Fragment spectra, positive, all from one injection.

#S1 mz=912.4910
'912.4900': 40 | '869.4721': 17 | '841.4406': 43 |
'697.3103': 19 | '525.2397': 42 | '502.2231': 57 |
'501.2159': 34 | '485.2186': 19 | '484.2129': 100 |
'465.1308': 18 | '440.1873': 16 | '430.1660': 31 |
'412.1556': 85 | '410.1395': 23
No annotation. Retention time: 588 s.

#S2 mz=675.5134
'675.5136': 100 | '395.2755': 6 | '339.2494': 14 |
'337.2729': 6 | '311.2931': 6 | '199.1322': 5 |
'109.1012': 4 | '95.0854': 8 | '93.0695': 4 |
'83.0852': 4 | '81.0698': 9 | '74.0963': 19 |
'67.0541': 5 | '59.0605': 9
Low-mass fragments fit 109.1012 C8H13+, 95.0854 C7H11+, 93.0695 C7H9+, 83.0852 C6H11+, 81.0698 C6H9+, 74.0963 C4H12N+, 67.0541 C5H7+, 59.0605 C2H7N2+. Retention time: 589 s.

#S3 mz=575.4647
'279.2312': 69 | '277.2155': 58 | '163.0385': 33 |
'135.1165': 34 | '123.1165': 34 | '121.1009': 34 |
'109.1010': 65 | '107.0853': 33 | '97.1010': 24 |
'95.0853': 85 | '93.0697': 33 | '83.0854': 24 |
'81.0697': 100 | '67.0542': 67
Ion formula probably C36H63O5+. This scan alone may not settle the call. Estimated probability 0.86. Retention time: 589 s.
Fragment ions: 67.0542 = C5H7+ | 81.0697 = C6H9+ | 83.0854 = C6H11+ | 93.0697 = C7H9+ | 95.0853 = C7H11+ | 97.1010 = C7H13+ | 107.0853 = C8H11+ | 109.1010 = C8H13+ | 123.1165 = C9H15+ | 135.1165 = C10H15+ | 163.0385 = C9H7O3+ | 277.2155 = C18H29O2+ | 279.2312 = C18H31O2+

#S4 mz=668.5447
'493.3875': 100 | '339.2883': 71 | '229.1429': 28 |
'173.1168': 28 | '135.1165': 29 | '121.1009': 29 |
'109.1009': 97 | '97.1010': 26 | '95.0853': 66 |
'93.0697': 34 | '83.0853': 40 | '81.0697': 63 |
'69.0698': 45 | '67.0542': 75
Ion formula probably C39H74NO7+. Retention time: 590 s.
Fragment ions: 67.0542 = C5H7+ | 69.0698 = C5H9+ | 81.0697 = C6H9+ | 83.0853 = C6H11+ | 93.0697 = C7H9+ | 95.0853 = C7H11+ | 97.1010 = C7H13+ | 109.1009 = C8H13+ | 135.1165 = C10H15+ | 173.1168 = C9H17O3+ | 229.1429 = C12H21O4+ | 339.2883 = C21H39O3+ | 493.3875 = C30H53O5+

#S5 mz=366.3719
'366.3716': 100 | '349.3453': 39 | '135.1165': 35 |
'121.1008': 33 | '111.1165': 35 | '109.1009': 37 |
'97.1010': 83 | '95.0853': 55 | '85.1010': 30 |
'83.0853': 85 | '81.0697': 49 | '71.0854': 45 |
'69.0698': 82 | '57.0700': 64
C24H48NO+; most likely C24H47NO as [M+H]+. No structure assigned. Estimated probability 0.95. Retention time: 590 s.
Fragment ions: 57.0700 = C4H9+ | 69.0698 = C5H9+ | 71.0854 = C5H11+ | 81.0697 = C6H9+ | 83.0853 = C6H11+ | 85.1010 = C6H13+ | 95.0853 = C7H11+ | 97.1010 = C7H13+ | 109.1009 = C8H13+ | 111.1165 = C8H15+ | 135.1165 = C10H15+ | 349.3453 = C24H45O+ (NH3 lost) | 366.3716 = C24H48NO+ precursor

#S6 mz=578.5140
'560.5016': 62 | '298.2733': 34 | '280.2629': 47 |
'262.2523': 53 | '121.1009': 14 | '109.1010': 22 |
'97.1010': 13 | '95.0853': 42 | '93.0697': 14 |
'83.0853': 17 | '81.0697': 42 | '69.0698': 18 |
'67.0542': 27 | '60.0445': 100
C36H68NO4+; most likely C36H67NO4 as [M+H]+. No structure assigned. Estimated probability 0.78. Retention time: 590 s.
Fragment ions: 60.0445 = C2H6NO+ | 67.0542 = C5H7+ | 69.0698 = C5H9+ | 81.0697 = C6H9+ | 83.0853 = C6H11+ | 93.0697 = C7H9+ | 95.0853 = C7H11+ | 97.1010 = C7H13+ | 109.1010 = C8H13+ | 262.2523 = C18H32N+ | 280.2629 = C18H34NO+ | 298.2733 = C18H36NO2+ | 560.5016 = C36H66NO3+ (H2O lost)

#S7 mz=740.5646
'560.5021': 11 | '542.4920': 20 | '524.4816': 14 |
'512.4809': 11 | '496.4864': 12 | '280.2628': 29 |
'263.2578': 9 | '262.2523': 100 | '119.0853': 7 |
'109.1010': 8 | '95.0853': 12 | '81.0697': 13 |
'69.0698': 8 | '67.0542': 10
Probably HexCer 36:3;O3, C42H77NO9, as [M+H]+. Estimated probability 0.83. Retention time: 591 s.
Fragment ions: 67.0542 = C5H7+ | 69.0698 = C5H9+ | 81.0697 = C6H9+ | 95.0853 = C7H11+ | 109.1010 = C8H13+ | 119.0853 = C9H11+ | 262.2523 = C18H32N+ | 280.2628 = C18H34NO+ | 496.4864 = C35H62N+ | 512.4809 = C35H62NO+ | 542.4920 = C36H64NO2+ | 560.5021 = C36H66NO3+

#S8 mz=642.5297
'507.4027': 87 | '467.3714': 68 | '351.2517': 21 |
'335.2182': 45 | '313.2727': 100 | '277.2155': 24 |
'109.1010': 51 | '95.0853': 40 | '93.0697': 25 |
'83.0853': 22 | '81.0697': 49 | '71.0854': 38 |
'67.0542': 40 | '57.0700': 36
Ion formula probably C37H72NO7+. Estimated probability 0.69. Retention time: 592 s.
Fragment ions: 57.0700 = C4H9+ | 67.0542 = C5H7+ | 71.0854 = C5H11+ | 81.0697 = C6H9+ | 83.0853 = C6H11+ | 93.0697 = C7H9+ | 95.0853 = C7H11+ | 109.1010 = C8H13+ | 277.2155 = C18H29O2+ | 313.2727 = C19H37O3+ | 351.2517 = C21H35O4+ | 467.3714 = C28H51O5+

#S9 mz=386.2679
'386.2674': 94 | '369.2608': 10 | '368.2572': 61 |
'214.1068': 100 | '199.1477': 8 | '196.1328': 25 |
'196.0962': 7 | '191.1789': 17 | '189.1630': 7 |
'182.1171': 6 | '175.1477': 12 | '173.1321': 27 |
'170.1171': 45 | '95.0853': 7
C24H36NO3+; most likely C24H35NO3 as [M+H]+. No structure assigned. Estimated probability 0.92. Retention time: 593 s.
Fragment ions: 95.0853 = C7H11+ | 170.1171 = C9H16NO2+ | 173.1321 = C13H17+ | 175.1477 = C13H19+ | 182.1171 = C10H16NO2+ | 189.1630 = C14H21+ | 191.1789 = C14H23+ | 196.0962 = C10H14NO3+ | 196.1328 = C11H18NO2+ | 199.1477 = C15H19+ | 368.2572 = C24H34NO2+ (H2O lost) | 386.2674 = C24H36NO3+ precursor

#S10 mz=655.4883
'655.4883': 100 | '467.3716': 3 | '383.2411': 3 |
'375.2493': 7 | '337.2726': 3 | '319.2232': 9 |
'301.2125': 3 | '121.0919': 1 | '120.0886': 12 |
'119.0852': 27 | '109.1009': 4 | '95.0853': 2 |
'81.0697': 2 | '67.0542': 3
Ion formula probably C39H68NaO6+. Retention time: 594 s.
Fragment ions: 67.0542 = C5H7+ | 81.0697 = C6H9+ | 95.0853 = C7H11+ | 109.1009 = C8H13+ | 119.0852 = C9H11+ | 301.2125 = C18H30NaO2+ | 319.2232 = C18H32NaO3+ | 337.2726 = C21H37O3+ | 375.2493 = C21H36NaO4+ | 383.2411 = C21H35O6+ | 467.3716 = C28H51O5+ | 655.4883 = C39H68NaO6+ precursor

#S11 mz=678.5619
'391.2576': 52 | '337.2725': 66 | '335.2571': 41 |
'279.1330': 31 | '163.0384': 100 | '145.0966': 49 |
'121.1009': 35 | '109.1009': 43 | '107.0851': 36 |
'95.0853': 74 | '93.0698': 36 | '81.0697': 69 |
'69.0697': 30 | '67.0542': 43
Ion formula probably C41H76NO6+. Retention time: 594 s.
Fragment ions: 67.0542 = C5H7+ | 69.0697 = C5H9+ | 81.0697 = C6H9+ | 93.0698 = C7H9+ | 95.0853 = C7H11+ | 107.0851 = C8H11+ | 109.1009 = C8H13+ | 163.0384 = C9H7O3+ | 335.2571 = C21H35O3+ | 337.2725 = C21H37O3+

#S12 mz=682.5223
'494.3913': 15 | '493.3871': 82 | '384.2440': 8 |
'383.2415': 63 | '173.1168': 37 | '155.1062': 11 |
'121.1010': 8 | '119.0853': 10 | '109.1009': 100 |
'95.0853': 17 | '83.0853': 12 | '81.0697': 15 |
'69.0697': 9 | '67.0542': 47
Ion formula probably C39H72NO8+. Retention time: 595 s.
Fragment ions: 67.0542 = C5H7+ | 69.0697 = C5H9+ | 81.0697 = C6H9+ | 83.0853 = C6H11+ | 95.0853 = C7H11+ | 109.1009 = C8H13+ | 119.0853 = C9H11+ | 155.1062 = C9H15O2+ | 173.1168 = C9H17O3+ | 383.2415 = C21H35O6+ | 493.3871 = C30H53O5+

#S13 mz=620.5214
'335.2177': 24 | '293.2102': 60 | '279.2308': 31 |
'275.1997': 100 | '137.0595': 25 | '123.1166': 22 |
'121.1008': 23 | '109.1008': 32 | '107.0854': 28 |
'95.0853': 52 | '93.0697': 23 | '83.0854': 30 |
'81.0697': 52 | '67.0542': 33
Ion formula probably C38H70NO5+. This scan alone may not settle the call. Estimated probability 0.68. Retention time: 596 s.
Fragment ions: 67.0542 = C5H7+ | 81.0697 = C6H9+ | 83.0854 = C6H11+ | 93.0697 = C7H9+ | 95.0853 = C7H11+ | 107.0854 = C8H11+ | 109.1008 = C8H13+ | 123.1166 = C9H15+ | 137.0595 = C8H9O2+ | 275.1997 = C18H27O2+ | 279.2308 = C18H31O2+ | 293.2102 = C18H29O3+

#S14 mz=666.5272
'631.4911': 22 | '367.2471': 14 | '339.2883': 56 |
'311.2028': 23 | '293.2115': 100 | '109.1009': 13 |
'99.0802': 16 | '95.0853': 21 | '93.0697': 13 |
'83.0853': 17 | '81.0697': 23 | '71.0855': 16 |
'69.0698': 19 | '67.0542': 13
Ion formula probably C39H72NO7+. Another ion of the same compound would help confirm this. Estimated probability 0.63. Retention time: 598 s.
Fragment ions: 67.0542 = C5H7+ | 69.0698 = C5H9+ | 71.0855 = C5H11+ | 81.0697 = C6H9+ | 83.0853 = C6H11+ | 93.0697 = C7H9+ | 95.0853 = C7H11+ | 99.0802 = C6H11O+ | 109.1009 = C8H13+ | 339.2883 = C21H39O3+ | 367.2471 = C21H35O5+ | 631.4911 = C39H67O6+ (H2O + NH3 lost)

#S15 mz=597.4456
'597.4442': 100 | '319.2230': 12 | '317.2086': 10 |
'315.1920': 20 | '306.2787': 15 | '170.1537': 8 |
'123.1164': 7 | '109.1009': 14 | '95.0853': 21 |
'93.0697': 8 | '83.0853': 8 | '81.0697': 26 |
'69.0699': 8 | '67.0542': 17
Ion formula probably C36H62NaO5+. This scan alone may not settle the call. Estimated probability 0.54. Retention time: 598 s.
Fragment ions: 67.0542 = C5H7+ | 69.0699 = C5H9+ | 81.0697 = C6H9+ | 83.0853 = C6H11+ | 93.0697 = C7H9+ | 95.0853 = C7H11+ | 109.1009 = C8H13+ | 123.1164 = C9H15+ | 315.1920 = C18H28NaO3+ | 317.2086 = C18H30NaO3+ | 319.2230 = C18H32NaO3+ | 597.4442 = C36H62NaO5+ precursor

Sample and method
Source: Alternaria
Mass spectrometer: Q Exactive
Preparation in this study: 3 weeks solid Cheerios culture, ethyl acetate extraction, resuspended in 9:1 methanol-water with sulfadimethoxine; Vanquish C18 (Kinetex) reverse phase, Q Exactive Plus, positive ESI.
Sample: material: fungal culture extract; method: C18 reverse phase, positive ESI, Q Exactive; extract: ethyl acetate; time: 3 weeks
Dataset: Chemical and Genetic Fungal Diversity
Tags: LCMS, ALTERNARIA
